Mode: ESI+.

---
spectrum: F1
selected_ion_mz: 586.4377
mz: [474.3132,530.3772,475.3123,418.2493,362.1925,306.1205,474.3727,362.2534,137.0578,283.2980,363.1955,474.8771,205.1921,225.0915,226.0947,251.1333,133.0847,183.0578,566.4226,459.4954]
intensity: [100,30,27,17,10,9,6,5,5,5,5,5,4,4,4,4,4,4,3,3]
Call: Ion C36H61NO3P+, likely [M+H]+ of C36H60NO3P; structure open. Class: Benzene and substituted derivatives. Elutes at 11.9 min.
Peak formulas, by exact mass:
418.2493 C24H37NO3P+ (loss of C12H24)
474.3132 C28H45NO3P+ (loss of C8H16)
530.3772 C32H53NO3P+ (loss of C4H8)
Chance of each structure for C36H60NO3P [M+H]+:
CCCCN(CCCC)P(=O)(Oc1ccc(C(C)(C)C)cc1C(C)(C)C)Oc1ccc(C(C)(C)C)cc1C(C)(C)C (in silico) (0.11)
CC(C)(C)c1cc(C(C)(C)C)c(OP(N)(=O)Oc2c(C(C)(C)C)cc(C(C)(C)C)cc2C(C)(C)C)c(C(C)(C)C)c1 (in silico) (0.03)
something else (0.86)

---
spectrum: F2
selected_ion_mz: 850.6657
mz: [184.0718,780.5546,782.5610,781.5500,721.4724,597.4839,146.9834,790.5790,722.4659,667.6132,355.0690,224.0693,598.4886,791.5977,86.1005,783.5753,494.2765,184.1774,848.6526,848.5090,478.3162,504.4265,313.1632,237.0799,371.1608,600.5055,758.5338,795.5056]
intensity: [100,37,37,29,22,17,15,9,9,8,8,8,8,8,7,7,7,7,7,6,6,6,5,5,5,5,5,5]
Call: Probably PC O-42:5, C50H92NO7P, as [M+H]+. Elutes at 12.0 min.
Peak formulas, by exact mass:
146.9834 C4H4O4P+
791.5977 C47H84O7P+ (loss of C3H9N)

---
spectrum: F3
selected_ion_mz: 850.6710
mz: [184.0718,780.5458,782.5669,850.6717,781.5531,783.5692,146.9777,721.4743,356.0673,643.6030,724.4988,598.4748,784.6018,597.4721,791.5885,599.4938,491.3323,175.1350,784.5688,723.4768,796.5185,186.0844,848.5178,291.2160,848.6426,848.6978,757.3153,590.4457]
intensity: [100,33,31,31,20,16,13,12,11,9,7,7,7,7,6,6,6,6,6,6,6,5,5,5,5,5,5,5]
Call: Best ion formula, uncertain: C50H93NO7P+. This scan alone may not settle the call. Elutes at 12.0 min.

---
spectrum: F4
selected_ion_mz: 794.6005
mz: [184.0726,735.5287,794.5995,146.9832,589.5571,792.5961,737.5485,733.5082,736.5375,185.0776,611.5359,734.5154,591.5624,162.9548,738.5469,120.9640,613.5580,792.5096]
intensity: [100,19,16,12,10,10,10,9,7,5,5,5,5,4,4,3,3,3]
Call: Ion C46H85NO7P+, likely [M+H]+ of C46H84NO7P; structure open. This scan alone may not settle the call. Elutes at 12.0 min.
Peak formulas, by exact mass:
146.9832 C4H4O4P+
611.5359 C41H71O3+ (loss of C5H14NO4P)
735.5287 C43H76O7P+ (loss of C3H9N)
737.5485 C43H78O7P+ (loss of C3H7N)
794.5995 C46H85NO7P+ (precursor)

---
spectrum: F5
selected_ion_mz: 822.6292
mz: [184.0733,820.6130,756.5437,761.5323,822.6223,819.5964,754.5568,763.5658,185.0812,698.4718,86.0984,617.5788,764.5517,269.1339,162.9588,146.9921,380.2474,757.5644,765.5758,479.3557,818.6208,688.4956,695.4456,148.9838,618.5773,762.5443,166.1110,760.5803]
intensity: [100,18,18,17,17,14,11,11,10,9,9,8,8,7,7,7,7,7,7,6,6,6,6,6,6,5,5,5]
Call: Probably PC O-40:5, C48H88NO7P, as [M+H]+. This scan alone may not settle the call. Elutes at 12.0 min.
Peak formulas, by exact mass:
185.0812 C9H13O4+
618.5773 C40H76NO3+
763.5658 C45H80O7P+ (loss of C3H9N)
765.5758 C45H82O7P+ (loss of C3H7N)

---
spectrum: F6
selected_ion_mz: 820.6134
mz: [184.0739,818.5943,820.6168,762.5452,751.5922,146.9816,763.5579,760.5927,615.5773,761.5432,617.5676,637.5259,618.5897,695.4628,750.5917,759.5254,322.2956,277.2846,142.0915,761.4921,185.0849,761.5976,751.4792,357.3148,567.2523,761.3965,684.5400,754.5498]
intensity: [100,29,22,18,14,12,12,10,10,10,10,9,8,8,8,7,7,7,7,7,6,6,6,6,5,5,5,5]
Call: Tentatively the lipid PC O-40:7 (C48H84NO7P, [M+H]+). The selected precursor is its M+2 isotope peak. Elutes at 12.1 min.

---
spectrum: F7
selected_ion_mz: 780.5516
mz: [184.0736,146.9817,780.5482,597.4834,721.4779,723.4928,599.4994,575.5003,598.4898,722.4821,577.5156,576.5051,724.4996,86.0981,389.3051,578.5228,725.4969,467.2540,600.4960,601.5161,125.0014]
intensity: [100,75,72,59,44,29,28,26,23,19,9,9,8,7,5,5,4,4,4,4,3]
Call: Best ion formula, uncertain: C42H80NNaO8P+. Class: Glycerophospholipids. Elutes at 12.1 min.
Peak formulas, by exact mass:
146.9817 C2H5NaO4P+
389.3051 C25H41O3+
598.4898 C33H70NNaO4P+ (loss of C9H10O4)
721.4779 C39H71NaO8P+ (loss of C3H9N)
723.4928 C39H73NaO8P+ (loss of C3H7N)
780.5482 C42H80NNaO8P+ (precursor)

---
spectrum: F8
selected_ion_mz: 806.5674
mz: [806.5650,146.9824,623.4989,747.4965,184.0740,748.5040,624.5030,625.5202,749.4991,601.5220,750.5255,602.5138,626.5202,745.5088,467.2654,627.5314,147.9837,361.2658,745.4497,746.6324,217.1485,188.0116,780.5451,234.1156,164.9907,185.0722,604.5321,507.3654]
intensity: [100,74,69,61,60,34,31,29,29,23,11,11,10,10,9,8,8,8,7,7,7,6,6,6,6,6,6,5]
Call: Best ion formula, uncertain: C46H81NO8P+. Elutes at 12.4 min.
Peak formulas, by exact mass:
602.5138 C38H68NO4+
627.5314 C41H71O4+ (loss of C5H10NO4P)
747.4965 C43H72O8P+ (loss of C3H9N)
748.5040 C43H73O8P+•
749.4991 C42H72NO8P+•
806.5650 C46H81NO8P+ (precursor)

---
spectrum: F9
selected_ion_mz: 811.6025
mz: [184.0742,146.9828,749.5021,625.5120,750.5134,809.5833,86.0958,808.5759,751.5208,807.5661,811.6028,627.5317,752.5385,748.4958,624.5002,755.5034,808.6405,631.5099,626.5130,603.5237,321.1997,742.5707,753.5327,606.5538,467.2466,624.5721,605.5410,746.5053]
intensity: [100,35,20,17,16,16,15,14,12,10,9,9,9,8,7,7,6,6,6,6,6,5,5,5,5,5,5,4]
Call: Probably PC 38:4, C46H84NO8P, as [M+H]+. The selected precursor is its M+1 isotope peak. Elutes at 12.4 min.

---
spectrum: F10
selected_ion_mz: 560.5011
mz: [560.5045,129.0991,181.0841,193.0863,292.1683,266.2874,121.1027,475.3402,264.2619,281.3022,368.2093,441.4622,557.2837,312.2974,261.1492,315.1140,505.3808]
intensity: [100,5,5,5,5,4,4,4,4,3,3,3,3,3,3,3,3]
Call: Composition C34H67NNaO3+; not identified further. Another ion of the same compound would help confirm this. Elutes at 12.5 min.

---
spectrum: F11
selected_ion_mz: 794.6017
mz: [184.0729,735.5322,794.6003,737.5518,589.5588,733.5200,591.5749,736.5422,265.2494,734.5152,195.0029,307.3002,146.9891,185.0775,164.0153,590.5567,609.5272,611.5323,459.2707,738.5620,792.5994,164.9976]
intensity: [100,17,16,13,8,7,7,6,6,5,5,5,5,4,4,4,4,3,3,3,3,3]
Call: Tentatively the lipid PC O-38:5 (C46H84NO7P, [M+H]+). This scan alone may not settle the call. Elutes at 12.6 min.
Peak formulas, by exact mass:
307.3002 C21H39O+
735.5322 C43H76O7P+ (loss of C3H9N)
794.6003 C46H85NO7P+ (precursor)

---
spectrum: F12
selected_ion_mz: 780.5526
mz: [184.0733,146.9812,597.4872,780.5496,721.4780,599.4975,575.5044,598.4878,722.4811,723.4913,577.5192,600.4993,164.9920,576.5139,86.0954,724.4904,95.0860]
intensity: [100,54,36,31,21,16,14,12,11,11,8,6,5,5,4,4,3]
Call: Best ion formula, uncertain: C42H80NNaO8P+. Elutes at 12.6 min.
Peak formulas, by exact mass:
146.9812 C2H5NaO4P+
164.9920 C2H7NaO5P+
575.5044 C37H67O4+
721.4780 C39H71NaO8P+ (loss of C3H9N)
722.4811 C39H72NaO8P+•
723.4913 C39H73NaO8P+ (loss of C3H7N)
780.5496 C42H80NNaO8P+ (precursor)

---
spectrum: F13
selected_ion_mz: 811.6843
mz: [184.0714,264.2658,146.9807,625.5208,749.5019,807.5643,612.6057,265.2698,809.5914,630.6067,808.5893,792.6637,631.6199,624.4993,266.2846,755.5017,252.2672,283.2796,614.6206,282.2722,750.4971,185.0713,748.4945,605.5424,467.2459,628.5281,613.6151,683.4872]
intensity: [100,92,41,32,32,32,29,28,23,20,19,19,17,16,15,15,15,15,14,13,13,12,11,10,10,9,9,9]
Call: Neutral losses: C6H12O6 to 631.6199. No confident formula. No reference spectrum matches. Elutes at 12.7 min.

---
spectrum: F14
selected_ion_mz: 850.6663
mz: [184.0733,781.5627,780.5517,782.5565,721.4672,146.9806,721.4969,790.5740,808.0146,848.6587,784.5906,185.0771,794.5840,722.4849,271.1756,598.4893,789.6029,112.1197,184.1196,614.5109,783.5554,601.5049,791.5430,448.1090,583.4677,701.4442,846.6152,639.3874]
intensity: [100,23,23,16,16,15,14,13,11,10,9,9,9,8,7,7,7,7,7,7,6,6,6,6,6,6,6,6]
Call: Probably PC O-42:5, C50H92NO7P, as [M+H]+. Elutes at 12.8 min.

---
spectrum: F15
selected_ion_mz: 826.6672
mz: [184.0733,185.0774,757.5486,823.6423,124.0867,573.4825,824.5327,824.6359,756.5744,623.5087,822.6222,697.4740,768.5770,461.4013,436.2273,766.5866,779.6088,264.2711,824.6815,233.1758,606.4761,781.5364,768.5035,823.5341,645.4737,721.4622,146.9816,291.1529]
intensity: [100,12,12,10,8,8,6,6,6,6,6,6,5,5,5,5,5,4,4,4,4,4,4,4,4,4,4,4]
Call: Ion C48H93NO7P+, likely [M+H]+ of C48H92NO7P; structure open. Elutes at 12.8 min.
Peak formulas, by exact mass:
573.4825 C37H65O4+

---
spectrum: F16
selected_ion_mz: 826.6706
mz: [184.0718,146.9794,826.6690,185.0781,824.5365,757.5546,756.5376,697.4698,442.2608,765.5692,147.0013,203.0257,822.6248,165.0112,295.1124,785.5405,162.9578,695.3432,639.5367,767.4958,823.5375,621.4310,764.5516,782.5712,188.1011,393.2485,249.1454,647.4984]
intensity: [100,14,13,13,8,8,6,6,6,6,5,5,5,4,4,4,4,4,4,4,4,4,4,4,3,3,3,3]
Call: Tentatively the lipid PC O-40:3 (C48H92NO7P, [M+H]+). This scan alone may not settle the call. Elutes at 12.8 min.

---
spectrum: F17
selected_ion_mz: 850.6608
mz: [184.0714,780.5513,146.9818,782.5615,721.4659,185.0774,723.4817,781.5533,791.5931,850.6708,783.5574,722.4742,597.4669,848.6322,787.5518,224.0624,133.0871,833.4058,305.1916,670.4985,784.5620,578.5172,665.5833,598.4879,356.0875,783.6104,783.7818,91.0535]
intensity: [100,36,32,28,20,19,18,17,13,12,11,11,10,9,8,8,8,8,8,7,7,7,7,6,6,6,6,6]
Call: Best ion formula, uncertain: C50H93NO7P+. This scan alone may not settle the call. Some main peaks are unassigned, so the spectrum may be mixed. Elutes at 12.8 min.

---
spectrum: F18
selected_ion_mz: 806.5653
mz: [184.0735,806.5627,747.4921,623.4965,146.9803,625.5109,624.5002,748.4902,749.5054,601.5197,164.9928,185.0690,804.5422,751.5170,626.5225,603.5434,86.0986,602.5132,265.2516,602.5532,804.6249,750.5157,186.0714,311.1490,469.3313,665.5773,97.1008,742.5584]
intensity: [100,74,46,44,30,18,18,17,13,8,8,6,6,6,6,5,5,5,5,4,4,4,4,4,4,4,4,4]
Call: Best ion formula, uncertain: C44H82NNaO8P+. Elutes at 12.9 min.
Peak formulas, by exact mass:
164.9928 C2H7NaO5P+
265.2516 C18H33O+
601.5197 C39H69O4+
747.4921 C41H73NaO8P+ (loss of C3H9N)
748.4902 C40H72NNaO8P+ (loss of C4H10)
749.5054 C41H75NaO8P+ (loss of C3H7N)
806.5627 C44H82NNaO8P+ (precursor)

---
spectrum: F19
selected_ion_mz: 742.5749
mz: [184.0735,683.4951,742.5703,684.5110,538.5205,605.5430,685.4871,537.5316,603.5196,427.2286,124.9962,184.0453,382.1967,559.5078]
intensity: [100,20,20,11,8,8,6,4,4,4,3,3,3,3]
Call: Probably PC O-34:3, C42H80NO7P, as [M+H]+. Elutes at 13.0 min.
Peak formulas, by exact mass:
538.5205 C34H68NO3+
683.4951 C39H72O7P+ (loss of C3H9N)
684.5110 C39H73O7P+•
742.5703 C42H81NO7P+ (precursor)

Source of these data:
Sample origin: Homo sapiens
MS platform: maXis
Clinical group: cystic fibrosis
Method: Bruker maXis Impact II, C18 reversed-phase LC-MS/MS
Material: sputum
Extract: ethyl acetate and methanol
Dataset: Longitudinal CF Sputum Samples
Tags: Cystic Fibrosis
